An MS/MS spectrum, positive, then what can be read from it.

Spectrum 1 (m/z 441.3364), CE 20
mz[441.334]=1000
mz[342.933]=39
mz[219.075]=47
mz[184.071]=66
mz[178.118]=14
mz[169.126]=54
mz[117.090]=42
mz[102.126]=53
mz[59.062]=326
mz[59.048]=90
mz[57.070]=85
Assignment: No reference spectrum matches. Formula: undetermined. By mass alone: 102.126 C6H16N+, 59.062 C2H7N2+, 59.048 C3H7O+, 57.070 C4H9+. Retention time: 3.9 min.

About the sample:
Species named by the depositors: Mesocricetus auratus
Acquired on: Agilent 6545 QTOF
Sample metadata: chromatography: Reversed phase; Agilent InfinityLab Poroshell 120 EC-C18 (100 x 3mm,2.7um); material: Brain
Dataset: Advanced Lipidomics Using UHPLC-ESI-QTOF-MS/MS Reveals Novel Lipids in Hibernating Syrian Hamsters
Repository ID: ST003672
